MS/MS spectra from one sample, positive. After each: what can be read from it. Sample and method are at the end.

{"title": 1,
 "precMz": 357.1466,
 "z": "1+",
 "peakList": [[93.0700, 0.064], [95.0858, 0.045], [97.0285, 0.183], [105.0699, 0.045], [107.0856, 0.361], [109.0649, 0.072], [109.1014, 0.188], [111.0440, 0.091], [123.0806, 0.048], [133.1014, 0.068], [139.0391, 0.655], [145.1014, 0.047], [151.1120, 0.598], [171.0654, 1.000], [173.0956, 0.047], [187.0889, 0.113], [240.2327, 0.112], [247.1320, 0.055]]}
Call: Fragments with one fitting formula: 171.0654 C8H11O4+, 151.1120 C10H15O+, 139.0391 C7H7O3+, 133.1014 C10H13+, 111.0440 C6H7O2+, 109.1014 C8H13+, 109.0649 C7H9O+, 107.0856 C8H11+, 97.0285 C5H5O2+, 93.0700 C7H9+. Formula candidates: C17H26O6P+ (90% of fragment height). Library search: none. Elutes at 526 s.

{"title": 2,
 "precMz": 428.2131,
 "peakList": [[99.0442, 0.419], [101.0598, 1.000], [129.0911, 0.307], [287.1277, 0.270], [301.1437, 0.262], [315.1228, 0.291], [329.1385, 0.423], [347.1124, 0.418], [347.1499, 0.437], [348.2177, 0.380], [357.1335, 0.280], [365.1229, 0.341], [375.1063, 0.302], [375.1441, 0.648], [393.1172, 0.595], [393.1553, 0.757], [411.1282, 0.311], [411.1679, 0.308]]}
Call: Fragments with one fitting formula: 129.0911 C7H13O2+, 101.0598 C5H9O2+, 99.0442 C5H7O2+. Formula: undetermined. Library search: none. Elutes at 257 s.

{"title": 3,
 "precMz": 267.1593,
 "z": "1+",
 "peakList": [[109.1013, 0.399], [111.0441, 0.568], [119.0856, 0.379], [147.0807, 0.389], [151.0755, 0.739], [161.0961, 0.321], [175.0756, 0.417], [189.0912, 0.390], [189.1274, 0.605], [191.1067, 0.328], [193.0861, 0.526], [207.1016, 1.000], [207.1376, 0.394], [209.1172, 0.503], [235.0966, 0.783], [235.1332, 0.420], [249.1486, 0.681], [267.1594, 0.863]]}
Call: Likely formula C15H22O4 ([M+H]+, ion C15H23O4+). (p = 0.73). Elutes at 404 s.
Fragment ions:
- 109.1013 = C8H13+
- 111.0441 = C6H7O2+
- 119.0856 = C9H11+
- 147.0807 = C10H11O+
- 151.0755 = C9H11O2+
- 161.0961 = C11H13O+
- 189.0912 = C12H13O2+ loss of C3H10O2
- 189.1274 = C13H17O+ loss of C2H6O3
- 191.1067 = C12H15O2+ loss of C3H8O2
- 193.0861 = C11H13O3+ loss of C4H10O
- 207.1016 = C12H15O3+ loss of C3H8O
- 207.1376 = C13H19O2+ loss of C2H4O2
- 209.1172 = C12H17O3+ loss of C3H6O
- 235.1332 = C14H19O3+ loss of CH4O
- 249.1486 = C15H21O3+ loss of H2O
- 267.1594 = C15H23O4+ (precursor)

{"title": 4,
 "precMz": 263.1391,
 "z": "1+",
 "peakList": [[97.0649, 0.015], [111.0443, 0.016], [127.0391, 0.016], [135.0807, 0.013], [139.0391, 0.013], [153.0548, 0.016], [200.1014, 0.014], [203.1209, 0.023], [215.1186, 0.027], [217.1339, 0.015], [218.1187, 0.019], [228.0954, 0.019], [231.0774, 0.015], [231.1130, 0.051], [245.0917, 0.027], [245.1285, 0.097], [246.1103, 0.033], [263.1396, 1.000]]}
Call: Ion formula probably C14H19N2O3+. (p = 0.87). Elutes at 189 s.
Fragment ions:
- 97.0649 = C6H9O+
- 111.0443 = C6H7O2+
- 127.0391 = C6H7O3+
- 135.0807 = C9H11O+
- 139.0391 = C7H7O3+
- 153.0548 = C8H9O3+
- 215.1186 = C13H15N2O+ loss of CH4O2
- 217.1339 = C13H17N2O+ loss of CH2O2
- 218.1187 = C13H16NO2+ loss of CH3NO
- 231.1130 = C13H15N2O2+ loss of CH4O
- 245.1285 = C14H17N2O2+ loss of H2O
- 263.1396 = C14H19N2O3+ (precursor)

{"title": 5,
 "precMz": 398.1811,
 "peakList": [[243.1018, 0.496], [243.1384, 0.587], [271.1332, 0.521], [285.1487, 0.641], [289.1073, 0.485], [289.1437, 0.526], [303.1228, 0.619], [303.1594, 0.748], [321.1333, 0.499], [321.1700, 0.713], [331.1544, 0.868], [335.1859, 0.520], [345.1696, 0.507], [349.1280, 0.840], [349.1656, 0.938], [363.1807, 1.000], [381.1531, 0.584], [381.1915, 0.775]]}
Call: Likely formula C19H24O8 ([M+NH4]+, ion C19H28NO8+). (p = 0.96). Elutes at 456 s.
Fragment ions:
- 243.1384 = C16H19O2+
- 271.1332 = C17H19O3+
- 285.1487 = C18H21O3+
- 289.1073 = C16H17O5+
- 289.1437 = C17H21O4+
- 303.1228 = C17H19O5+ loss of C2H9NO3
- 303.1594 = C18H23O4+ loss of CH5NO4
- 321.1333 = C17H21O6+ loss of C2H7NO2
- 321.1700 = C18H25O5+ loss of CH3NO3
- 349.1280 = C18H21O7+ loss of CH7NO

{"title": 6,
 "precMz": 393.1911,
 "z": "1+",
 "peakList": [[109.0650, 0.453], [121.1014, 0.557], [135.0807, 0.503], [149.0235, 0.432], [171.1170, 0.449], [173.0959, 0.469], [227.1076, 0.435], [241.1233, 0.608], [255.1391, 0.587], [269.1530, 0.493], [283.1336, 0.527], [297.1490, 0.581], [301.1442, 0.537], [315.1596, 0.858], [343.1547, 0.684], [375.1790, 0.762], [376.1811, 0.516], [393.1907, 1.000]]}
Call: Likely formula C21H28O7 ([M+H]+, ion C21H29O7+). (p = 0.83). Elutes at 458 s.
Fragment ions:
- 109.0650 = C7H9O+
- 121.1014 = C9H13+
- 135.0807 = C9H11O+
- 149.0235 = C8H5O3+
- 171.1170 = C13H15+
- 173.0959 = C12H13O+
- 227.1076 = C15H15O2+
- 241.1233 = C16H17O2+
- 255.1391 = C17H19O2+
- 269.1530 = C18H21O2+
- 283.1336 = C18H19O3+
- 297.1490 = C19H21O3+ loss of C2H8O4
- 301.1442 = C18H21O4+ loss of C3H8O3
- 315.1596 = C19H23O4+ loss of C2H6O3
- 343.1547 = C20H23O5+ loss of CH6O2
- 393.1907 = C21H29O7+ (precursor)

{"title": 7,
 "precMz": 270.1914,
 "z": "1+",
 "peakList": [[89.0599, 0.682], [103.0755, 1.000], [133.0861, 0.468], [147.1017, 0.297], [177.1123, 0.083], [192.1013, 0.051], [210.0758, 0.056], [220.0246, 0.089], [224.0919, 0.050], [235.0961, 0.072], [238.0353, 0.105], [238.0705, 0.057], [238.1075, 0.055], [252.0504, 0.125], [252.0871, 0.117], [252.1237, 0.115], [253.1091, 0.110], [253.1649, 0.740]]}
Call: Tentatively 2,5,8,11,14-Pentaoxahexadecan-16-ol, COCCOCCOCCOCCOCCO (C11H24O6, [M+NH4]+). (p = 0.66). Elutes at 192 s.
Fragment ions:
- 89.0599 = C4H9O2+
- 103.0755 = C5H11O2+
- 133.0861 = C6H13O3+
- 147.1017 = C7H15O3+
- 177.1123 = C8H17O4+ loss of C3H11NO2
- 253.1649 = C11H25O6+ loss of NH3
Chance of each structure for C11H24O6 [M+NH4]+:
- 2,5,8,11,14-Pentaoxahexadecan-16-ol, COCCOCCOCCOCCOCCO 0.66
- not listed 0.34

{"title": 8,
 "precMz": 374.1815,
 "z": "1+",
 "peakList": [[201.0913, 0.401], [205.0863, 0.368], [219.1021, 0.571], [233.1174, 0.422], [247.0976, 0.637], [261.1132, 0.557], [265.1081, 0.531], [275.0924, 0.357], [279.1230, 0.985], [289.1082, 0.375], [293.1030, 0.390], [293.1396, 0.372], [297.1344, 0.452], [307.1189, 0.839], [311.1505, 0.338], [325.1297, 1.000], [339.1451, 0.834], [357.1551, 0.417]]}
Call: Likely formula C17H24O8 ([M+NH4]+, ion C17H28NO8+). (p = 1.00). Elutes at 387 s.
Fragment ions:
- 201.0913 = C13H13O2+
- 205.0863 = C12H13O3+
- 233.1174 = C14H17O3+
- 247.0976 = C14H15O4+
- 261.1132 = C15H17O4+
- 265.1081 = C14H17O5+
- 275.0924 = C15H15O5+ loss of C2H13NO3
- 279.1230 = C15H19O5+ loss of C2H9NO3
- 289.1082 = C16H17O5+ loss of CH11NO3
- 293.1030 = C15H17O6+ loss of C2H11NO2
- 293.1396 = C16H21O5+ loss of CH7NO3
- 297.1344 = C15H21O6+ loss of C2H7NO2
- 307.1189 = C16H19O6+ loss of CH9NO2
- 339.1451 = C17H23O7+ loss of H2O + NH3
- 357.1551 = C17H25O8+ loss of NH3

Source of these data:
Source given for the study: Ocean Environmental Samples
Mass spectrometer: Q Exactive
Method: Q Exactive
Data set: 220420 CCEP2107Colimitation EnvMetabOrbi
Tags: Ocean
